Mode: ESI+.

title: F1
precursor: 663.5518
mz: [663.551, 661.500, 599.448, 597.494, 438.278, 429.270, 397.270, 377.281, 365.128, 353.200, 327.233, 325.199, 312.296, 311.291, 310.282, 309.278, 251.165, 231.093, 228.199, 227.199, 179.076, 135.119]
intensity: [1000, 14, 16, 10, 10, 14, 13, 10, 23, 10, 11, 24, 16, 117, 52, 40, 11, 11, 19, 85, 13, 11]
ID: Ion formula probably C41H75O6+. A better scan would help confirm this. Retention time: 700 s.

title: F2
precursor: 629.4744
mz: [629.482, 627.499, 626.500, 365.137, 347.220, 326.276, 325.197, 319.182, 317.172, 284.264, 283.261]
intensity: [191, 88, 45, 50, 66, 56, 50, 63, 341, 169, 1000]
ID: Ion formula probably C39H65O6+. A better scan would help confirm this. Retention time: 706 s.
Fragment ions: 283.261: C18H35O2+; 347.220: C21H31O4+; 629.482: precursor

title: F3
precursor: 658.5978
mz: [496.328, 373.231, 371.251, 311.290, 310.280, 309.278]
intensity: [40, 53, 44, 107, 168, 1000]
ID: Ion formula probably C39H80NO6+. Retention time: 717 s.
Fragment ions: 309.278: C20H37O2+
Possible structures for C39H76O6 [M+NH4]+ (probability): CCCCCCCCC=CCCCCCCCC(=O)OCCOCCOCCOCCOCCCCCCCCCCCCC (in silico) 15%; not listed 85%

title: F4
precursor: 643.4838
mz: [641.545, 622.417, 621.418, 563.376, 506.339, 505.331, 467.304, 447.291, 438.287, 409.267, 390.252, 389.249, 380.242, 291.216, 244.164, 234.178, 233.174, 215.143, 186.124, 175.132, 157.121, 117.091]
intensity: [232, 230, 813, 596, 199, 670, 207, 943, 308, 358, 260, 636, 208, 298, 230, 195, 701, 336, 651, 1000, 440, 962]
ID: Small ions: 117.091 C6H13O2+. Formula: undetermined. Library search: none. Retention time: 705 s.

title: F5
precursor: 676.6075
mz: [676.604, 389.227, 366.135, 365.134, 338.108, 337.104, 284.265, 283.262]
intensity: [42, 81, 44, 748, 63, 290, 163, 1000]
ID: [M+NH4]+ of C39H78O7; probably CCCCCCCCCCCCCCCC(=O)OCCOCCOCCOCCOCCOCCCCCCCCCCCCC or a near isomer. Retention time: 689 s.

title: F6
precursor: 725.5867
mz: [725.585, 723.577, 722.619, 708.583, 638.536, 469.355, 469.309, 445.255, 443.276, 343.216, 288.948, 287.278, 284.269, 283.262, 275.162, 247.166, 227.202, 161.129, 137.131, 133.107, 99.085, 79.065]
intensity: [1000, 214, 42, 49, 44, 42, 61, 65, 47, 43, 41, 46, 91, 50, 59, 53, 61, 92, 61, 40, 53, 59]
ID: Ion formula probably C41H82NaO8+. Another ion of the same compound would help confirm this. Retention time: 689 s.

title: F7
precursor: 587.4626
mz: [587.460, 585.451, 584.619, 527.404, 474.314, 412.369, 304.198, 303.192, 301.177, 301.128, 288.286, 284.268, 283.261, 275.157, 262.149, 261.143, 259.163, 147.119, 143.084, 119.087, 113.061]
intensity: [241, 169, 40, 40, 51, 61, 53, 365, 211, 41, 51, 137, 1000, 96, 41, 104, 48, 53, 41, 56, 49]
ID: Ion formula C37H63O5+; adduct and structure open. A better scan would help confirm this. Retention time: 698 s.
Fragment ions: 283.261: C18H35O2+; 301.177: C19H25O3+; 587.460: precursor

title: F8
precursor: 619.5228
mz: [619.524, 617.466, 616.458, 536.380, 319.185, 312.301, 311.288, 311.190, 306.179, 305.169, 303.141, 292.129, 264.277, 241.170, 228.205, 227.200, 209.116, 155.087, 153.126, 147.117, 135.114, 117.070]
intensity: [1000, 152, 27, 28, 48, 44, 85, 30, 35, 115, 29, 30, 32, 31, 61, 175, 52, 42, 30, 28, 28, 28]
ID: Ion formula probably C37H72NaO5+. Another ion of the same compound would help confirm this. Retention time: 708 s.

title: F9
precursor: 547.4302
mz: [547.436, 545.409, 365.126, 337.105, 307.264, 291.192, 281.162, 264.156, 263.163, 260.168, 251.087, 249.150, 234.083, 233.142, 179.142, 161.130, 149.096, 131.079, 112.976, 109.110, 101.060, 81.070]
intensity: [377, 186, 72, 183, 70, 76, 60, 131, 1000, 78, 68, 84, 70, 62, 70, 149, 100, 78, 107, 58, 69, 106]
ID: Small ions: 149.096 C10H13O+, 101.060 C5H9O2+, 81.070 C6H9+. Formula: undetermined. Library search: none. Retention time: 702 s.

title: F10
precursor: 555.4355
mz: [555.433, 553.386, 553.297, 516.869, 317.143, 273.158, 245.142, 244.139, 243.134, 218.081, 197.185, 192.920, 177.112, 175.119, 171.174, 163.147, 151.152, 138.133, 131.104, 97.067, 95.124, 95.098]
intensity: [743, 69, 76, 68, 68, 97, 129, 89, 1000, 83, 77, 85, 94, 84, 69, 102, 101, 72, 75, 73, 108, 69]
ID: Ion formula probably C31H59N2O6+. A better scan would help confirm this. Retention time: 697 s.
Fragment ions: 163.147: C12H19+; 171.174: C11H23O+; 218.081: C12H12NO3+; 243.134: C11H19N2O4+; 273.158: C16H21N2O2+; 555.433: precursor
Possible structures for C31H58N2O6 [M+H]+ (probability): CCCCCCCCCCCCCCCC(=O)NC(CCC(=O)NCCCCCC(=O)O)C(=O)OC(C)(C)C 15%; CCCCCCCCCCCCCCCC(=O)NC(CCC(=O)NC(CCCC)C(=O)O)C(=O)OC(C)(C)C 12%; not listed 73%

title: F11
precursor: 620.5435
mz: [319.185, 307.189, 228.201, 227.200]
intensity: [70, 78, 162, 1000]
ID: [M+NH4]+ of C35H70O7; a weak lead is CCCCCCCCCCCCCOCCOCCOCCOCCOCCOC(=O)CCCCCCCCCCC or something close to it. Retention time: 689 s.
Fragment ions: 227.200: C14H27O2+
Possible structures for C35H70O7 [M+NH4]+ (probability): CCCCCCCCCCCCCOCCOCCOCCOCCOCCOC(=O)CCCCCCCCCCC 57%; not listed 43%

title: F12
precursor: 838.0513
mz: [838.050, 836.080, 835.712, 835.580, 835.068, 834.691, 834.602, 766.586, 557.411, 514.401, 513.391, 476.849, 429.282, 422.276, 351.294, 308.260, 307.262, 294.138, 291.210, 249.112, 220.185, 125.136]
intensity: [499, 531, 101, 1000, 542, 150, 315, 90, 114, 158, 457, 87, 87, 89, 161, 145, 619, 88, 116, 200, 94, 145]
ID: Formula: undetermined. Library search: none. Retention time: 696 s.

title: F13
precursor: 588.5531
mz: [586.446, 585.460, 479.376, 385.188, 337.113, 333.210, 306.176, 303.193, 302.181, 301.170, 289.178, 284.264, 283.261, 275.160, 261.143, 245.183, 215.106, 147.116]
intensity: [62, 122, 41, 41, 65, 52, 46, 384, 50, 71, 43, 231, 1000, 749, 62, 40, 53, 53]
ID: Ion C35H74NO5+, likely [M+NH4]+ of C35H70O5; structure open. Retention time: 702 s.

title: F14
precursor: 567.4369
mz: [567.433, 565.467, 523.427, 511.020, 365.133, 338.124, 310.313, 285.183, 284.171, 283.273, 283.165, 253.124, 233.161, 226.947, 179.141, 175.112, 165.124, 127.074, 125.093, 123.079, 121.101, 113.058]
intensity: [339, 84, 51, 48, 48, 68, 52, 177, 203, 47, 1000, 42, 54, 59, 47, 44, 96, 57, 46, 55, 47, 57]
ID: Ion formula probably C37H59O4+. A better scan would help confirm this. Much of the strong signal is not assigned to this ion. Retention time: 704 s.

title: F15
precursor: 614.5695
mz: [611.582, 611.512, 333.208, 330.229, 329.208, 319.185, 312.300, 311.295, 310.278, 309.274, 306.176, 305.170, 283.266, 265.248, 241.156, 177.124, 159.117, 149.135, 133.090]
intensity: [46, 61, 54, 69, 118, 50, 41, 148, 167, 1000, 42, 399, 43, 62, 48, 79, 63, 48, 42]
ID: Ion formula probably C37H76NO5+. Much of the strong signal is not assigned to this ion. Retention time: 710 s.

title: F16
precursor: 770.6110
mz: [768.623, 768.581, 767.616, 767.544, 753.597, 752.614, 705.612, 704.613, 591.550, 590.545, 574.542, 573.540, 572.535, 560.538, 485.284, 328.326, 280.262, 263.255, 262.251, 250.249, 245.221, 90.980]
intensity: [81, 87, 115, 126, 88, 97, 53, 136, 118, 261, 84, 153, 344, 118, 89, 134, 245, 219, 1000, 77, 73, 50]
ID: Ion C44H84NO9+, likely [M+H]+ of C44H83NO9; structure open. A better scan would help confirm this. Retention time: 713 s.
Fragment ions: 262.251: C18H32N+; 280.262: C18H34NO+; 560.538: C37H70NO2+

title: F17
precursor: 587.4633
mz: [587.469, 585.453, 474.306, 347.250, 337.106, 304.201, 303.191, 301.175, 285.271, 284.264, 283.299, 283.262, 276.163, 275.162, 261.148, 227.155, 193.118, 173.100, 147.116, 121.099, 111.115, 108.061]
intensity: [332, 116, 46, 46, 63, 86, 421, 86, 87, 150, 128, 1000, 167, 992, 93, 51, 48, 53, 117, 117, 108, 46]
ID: Ion formula C37H63O5+; adduct and structure open. A better scan would help confirm this. Retention time: 704 s.
Fragment ions: 147.116: C11H15+; 261.148: C16H21O3+; 275.162: C17H23O3+; 283.262: C18H35O2+; 283.299: C19H39O+; 587.469: precursor

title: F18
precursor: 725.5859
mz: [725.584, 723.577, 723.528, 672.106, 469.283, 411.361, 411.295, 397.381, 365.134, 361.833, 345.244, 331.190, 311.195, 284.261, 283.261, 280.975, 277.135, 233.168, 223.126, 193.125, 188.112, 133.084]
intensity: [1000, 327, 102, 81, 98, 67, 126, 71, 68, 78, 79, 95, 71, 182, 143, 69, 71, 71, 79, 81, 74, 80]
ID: Ion formula probably C41H82NaO8+. Another ion of the same compound would help confirm this. Retention time: 695 s.

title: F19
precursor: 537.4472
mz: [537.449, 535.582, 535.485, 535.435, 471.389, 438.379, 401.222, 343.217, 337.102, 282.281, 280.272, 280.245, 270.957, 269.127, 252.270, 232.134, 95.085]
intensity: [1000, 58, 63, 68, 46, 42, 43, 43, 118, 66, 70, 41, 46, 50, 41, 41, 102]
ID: Ion formula C31H62NaO5+; adduct and structure open. Another ion of the same compound would help confirm this. Retention time: 697 s.

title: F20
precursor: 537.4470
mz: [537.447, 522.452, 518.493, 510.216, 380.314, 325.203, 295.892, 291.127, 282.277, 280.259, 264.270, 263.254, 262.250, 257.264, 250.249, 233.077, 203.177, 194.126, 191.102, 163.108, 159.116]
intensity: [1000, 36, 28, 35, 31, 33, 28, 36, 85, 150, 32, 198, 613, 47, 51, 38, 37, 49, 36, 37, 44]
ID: Ion formula C31H62NaO5+; adduct and structure open. Another ion of the same compound would help confirm this. Retention time: 700 s.

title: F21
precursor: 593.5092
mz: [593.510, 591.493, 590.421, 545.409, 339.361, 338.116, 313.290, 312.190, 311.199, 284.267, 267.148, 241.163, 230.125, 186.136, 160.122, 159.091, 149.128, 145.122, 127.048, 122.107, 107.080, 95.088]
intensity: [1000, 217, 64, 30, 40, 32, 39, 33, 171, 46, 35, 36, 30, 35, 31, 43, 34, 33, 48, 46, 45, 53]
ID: Ion formula probably C35H70NaO5+. Another ion of the same compound would help confirm this. Retention time: 687 s.

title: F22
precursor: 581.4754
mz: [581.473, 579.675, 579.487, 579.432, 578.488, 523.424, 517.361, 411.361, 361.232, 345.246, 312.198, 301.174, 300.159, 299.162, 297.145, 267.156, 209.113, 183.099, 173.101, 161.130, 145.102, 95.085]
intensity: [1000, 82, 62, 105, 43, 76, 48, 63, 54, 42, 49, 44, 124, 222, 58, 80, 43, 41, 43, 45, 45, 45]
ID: Ion formula probably C33H66NaO6+. Another ion of the same compound would help confirm this. Retention time: 686 s.

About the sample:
Organism: Homo sapiens
MS platform: maXis
Study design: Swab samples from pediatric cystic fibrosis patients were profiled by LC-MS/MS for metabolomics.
Run details: clinical group: pediatric cystic fibrosis; method: maXis LC-MS/MS
Dataset: Pediatric CF samples
Keywords: Cystic fibrosis, pediatric
